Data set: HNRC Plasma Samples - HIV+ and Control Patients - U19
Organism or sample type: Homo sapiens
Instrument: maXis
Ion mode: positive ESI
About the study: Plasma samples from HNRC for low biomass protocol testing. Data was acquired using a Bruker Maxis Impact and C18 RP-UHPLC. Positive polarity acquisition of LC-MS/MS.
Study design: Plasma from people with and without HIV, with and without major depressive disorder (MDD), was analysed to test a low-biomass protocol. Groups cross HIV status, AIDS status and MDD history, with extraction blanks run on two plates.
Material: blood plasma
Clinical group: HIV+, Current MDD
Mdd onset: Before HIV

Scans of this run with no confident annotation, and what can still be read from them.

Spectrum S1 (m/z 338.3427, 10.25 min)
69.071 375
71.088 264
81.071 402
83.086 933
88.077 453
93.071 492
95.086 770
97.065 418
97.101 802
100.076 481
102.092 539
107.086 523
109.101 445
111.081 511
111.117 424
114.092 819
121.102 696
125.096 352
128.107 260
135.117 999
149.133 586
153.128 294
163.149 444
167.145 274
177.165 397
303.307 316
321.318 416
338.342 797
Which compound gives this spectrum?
Likely formula C22H43NO ([M+H]+, ion C22H44NO+). Class: Fatty Acyls. Estimated probability 0.95.
Fragment ions: 69.071 C5H9+; 81.071 C6H9+; 83.086 C6H11+; 88.077 C4H10NO+; 93.071 C7H9+; 95.086 C7H11+; 97.065 C6H9O+; 97.101 C7H13+; 100.076 C5H10NO+; 102.092 C5H12NO+; 107.086 C8H11+; 109.101 C8H13+; 111.081 C7H11O+; 111.117 C8H15+; 114.092 C6H12NO+; 121.102 C9H13+; 125.096 C8H13O+; 128.107 C7H14NO+; 135.117 C10H15+; 149.133 C11H17+; 153.128 C10H17O+; 163.149 C12H19+; 177.165 C13H21+; 338.342 precursor

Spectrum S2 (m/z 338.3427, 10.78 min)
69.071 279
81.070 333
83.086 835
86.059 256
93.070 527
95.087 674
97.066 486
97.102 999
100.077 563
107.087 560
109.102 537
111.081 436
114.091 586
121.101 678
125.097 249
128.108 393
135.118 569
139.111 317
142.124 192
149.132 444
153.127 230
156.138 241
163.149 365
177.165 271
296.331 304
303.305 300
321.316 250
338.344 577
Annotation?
Likely formula C22H43NO ([M+H]+, ion C22H44NO+). Class: Fatty Acyls. Estimated probability 0.95.
Fragment ions: 69.071 C5H9+; 81.070 C6H9+; 83.086 C6H11+; 93.070 C7H9+; 95.087 C7H11+; 97.066 C6H9O+; 97.102 C7H13+; 100.077 C5H10NO+; 107.087 C8H11+; 109.102 C8H13+; 111.081 C7H11O+; 114.091 C6H12NO+; 121.101 C9H13+; 125.097 C8H13O+; 128.108 C7H14NO+; 135.118 C10H15+; 142.124 C8H16NO+; 149.132 C11H17+; 153.127 C10H17O+; 163.149 C12H19+; 177.165 C13H21+; 296.331 C20H42N+ (C2H2O lost); 303.305 C22H39+ (H2O + NH3 lost); 321.316 C22H41O+ (NH3 lost); 338.344 precursor

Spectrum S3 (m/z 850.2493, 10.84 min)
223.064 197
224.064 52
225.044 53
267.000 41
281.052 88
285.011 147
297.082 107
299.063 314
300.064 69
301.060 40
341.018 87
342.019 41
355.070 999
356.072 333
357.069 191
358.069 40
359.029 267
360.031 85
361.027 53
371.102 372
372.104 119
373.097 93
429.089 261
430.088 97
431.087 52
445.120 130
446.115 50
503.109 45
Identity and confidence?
Reads as siloxane background ion. Estimated probability 0.95.

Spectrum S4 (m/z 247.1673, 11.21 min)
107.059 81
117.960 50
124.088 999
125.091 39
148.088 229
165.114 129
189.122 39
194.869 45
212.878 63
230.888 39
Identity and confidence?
Tentative composition C12H19N6+. Estimated probability 0.74.
Fragment ions: 124.088 C6H10N3+; 148.088 C8H10N3+ (C4H9N3 lost); 165.114 C8H13N4+ (C4H6N2 lost)

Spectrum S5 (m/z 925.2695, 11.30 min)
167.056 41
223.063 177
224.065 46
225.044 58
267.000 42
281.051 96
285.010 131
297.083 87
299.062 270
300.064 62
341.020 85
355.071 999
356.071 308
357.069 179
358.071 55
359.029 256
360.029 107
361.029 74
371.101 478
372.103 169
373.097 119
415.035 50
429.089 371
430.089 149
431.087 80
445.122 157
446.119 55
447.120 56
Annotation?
Reads as siloxane background ion. Estimated probability 0.95.

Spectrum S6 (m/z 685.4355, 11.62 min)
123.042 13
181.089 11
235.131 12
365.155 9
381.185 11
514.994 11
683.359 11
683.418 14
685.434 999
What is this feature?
Tentative composition C42H63NaO4P+. This ion alone may not settle the call.

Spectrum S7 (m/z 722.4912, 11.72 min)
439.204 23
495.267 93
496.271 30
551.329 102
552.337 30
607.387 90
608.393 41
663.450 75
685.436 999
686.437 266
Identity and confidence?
Unknown.

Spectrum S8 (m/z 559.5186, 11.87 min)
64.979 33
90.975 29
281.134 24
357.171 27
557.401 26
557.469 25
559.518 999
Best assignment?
The ion is C34H68N2NaO2+. This ion alone may not settle the call.

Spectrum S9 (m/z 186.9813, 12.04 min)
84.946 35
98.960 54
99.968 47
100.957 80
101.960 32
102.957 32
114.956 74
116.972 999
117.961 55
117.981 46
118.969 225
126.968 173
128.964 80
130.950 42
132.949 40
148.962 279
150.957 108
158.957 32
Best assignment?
Reads as inorganic or metal-containing ion. Estimated probability 0.80.

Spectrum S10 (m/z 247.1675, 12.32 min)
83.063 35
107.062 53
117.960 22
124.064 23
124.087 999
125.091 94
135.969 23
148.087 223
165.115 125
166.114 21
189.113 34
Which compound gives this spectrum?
Tentative composition C12H19N6+. The call may need more than this one scan. Estimated probability 0.83.
Fragment ions: 124.087 C6H10N3+; 148.087 C8H10N3+ (C4H9N3 lost); 165.115 C8H13N4+ (C4H6N2 lost)

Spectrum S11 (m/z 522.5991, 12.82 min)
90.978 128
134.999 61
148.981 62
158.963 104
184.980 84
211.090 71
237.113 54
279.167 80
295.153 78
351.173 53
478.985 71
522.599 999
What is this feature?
Tentative composition C36H76N+.

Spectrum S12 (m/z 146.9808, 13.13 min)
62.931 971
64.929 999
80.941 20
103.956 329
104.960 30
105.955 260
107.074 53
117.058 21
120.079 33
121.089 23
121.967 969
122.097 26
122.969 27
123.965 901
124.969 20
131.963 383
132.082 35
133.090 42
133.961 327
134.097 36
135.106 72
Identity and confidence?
Reads as inorganic or metal-containing ion. Estimated probability 0.80.

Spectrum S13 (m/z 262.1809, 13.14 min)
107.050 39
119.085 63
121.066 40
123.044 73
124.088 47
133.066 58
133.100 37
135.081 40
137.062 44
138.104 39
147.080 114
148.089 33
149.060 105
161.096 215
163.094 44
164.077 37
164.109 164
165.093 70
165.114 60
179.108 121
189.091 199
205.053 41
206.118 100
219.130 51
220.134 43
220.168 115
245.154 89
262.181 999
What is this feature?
The ion is C16H24NO2+. A better scan would help confirm this.

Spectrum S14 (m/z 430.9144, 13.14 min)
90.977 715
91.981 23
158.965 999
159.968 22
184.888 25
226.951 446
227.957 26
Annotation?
Likely salt cluster ion: C6H6O12Na7+. Estimated probability 0.84.

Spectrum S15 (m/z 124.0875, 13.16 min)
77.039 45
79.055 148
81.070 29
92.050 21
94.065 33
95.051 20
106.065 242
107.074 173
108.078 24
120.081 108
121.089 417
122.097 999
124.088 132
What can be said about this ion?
Tentative composition C6H10N3+. A better scan would help confirm this. Much of the strong signal is not assigned to this ion.
